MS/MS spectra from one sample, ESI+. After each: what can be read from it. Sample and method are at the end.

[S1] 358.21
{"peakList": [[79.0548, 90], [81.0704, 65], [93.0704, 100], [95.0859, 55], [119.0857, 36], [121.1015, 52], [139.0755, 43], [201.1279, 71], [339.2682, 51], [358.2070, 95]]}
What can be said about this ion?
Small ions: 119.0857 C9H11+, 95.0859 C7H11+, 93.0704 C7H9+, 81.0704 C6H9+, 79.0548 C6H7+. It comes off at 7.1 min.

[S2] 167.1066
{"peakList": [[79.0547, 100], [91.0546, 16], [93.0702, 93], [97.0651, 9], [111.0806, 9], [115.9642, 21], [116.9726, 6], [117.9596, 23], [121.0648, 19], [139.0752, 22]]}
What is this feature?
Small ions: 121.0648 C8H9O+, 111.0806 C7H11O+, 97.0651 C6H9O+, 93.0702 C7H9+, 91.0546 C7H7+, 79.0547 C6H7+. Commonly read as 91.0546 (benzyl or tropylium), though other structures fit. It comes off at 7.1 min.

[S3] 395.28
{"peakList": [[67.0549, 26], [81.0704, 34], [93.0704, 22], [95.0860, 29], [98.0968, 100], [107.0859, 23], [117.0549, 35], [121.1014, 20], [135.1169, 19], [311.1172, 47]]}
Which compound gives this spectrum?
Small ions: 117.0549 C5H9O3+, 107.0859 C8H11+, 98.0968 C6H12N+, 95.0860 C7H11+, 93.0704 C7H9+, 81.0704 C6H9+, 67.0549 C5H7+. It comes off at 7.1 min.

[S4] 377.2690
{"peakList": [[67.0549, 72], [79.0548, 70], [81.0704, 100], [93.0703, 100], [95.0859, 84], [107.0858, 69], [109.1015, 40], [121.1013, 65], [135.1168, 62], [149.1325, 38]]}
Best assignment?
Small ions: 149.1325 C11H17+, 109.1015 C8H13+, 107.0858 C8H11+, 95.0859 C7H11+, 93.0703 C7H9+, 81.0704 C6H9+, 79.0548 C6H7+, 67.0549 C5H7+. It comes off at 7.1 min.

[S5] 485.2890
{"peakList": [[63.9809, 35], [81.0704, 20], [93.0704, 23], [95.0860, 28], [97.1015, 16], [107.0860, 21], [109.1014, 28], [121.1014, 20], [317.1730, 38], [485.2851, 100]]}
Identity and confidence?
Small ions: 109.1014 C8H13+, 107.0860 C8H11+, 97.1015 C7H13+, 95.0860 C7H11+, 93.0704 C7H9+, 81.0704 C6H9+. It comes off at 7.1 min.

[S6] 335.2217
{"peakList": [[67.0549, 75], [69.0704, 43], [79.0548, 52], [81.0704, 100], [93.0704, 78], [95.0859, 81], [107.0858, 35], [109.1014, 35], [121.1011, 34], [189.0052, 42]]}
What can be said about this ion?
Small ions: 109.1014 C8H13+, 107.0858 C8H11+, 95.0859 C7H11+, 93.0704 C7H9+, 81.0704 C6H9+, 79.0548 C6H7+, 69.0704 C5H9+, 67.0549 C5H7+. It comes off at 7.2 min.

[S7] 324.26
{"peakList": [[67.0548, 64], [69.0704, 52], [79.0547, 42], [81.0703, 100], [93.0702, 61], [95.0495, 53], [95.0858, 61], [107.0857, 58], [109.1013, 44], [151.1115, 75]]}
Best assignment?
Small ions: 109.1013 C8H13+, 107.0857 C8H11+, 95.0858 C7H11+, 95.0495 C6H7O+, 93.0702 C7H9+, 81.0703 C6H9+, 79.0547 C6H7+, 69.0704 C5H9+, 67.0548 C5H7+. It comes off at 7.2 min.

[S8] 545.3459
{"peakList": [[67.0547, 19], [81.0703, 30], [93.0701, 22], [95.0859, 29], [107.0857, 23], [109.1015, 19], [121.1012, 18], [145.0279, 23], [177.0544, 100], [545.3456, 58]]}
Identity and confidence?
Small ions: 109.1015 C8H13+, 107.0857 C8H11+, 95.0859 C7H11+, 93.0701 C7H9+, 81.0703 C6H9+, 67.0547 C5H7+. It comes off at 7.2 min.

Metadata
Source: Euphorbiaceae
MS platform: Q-Exactive Plus
Preparation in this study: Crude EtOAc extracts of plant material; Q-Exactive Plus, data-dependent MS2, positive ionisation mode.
Extract: ethyl acetate
Material: plant crude extract
Setting: New Caledonia
Method: Q-Exactive Plus, ddMS2, positive mode
Dataset: New Caledonian Euphorbiaceae part1
Keywords: euphorbiaceae, new-caledonia
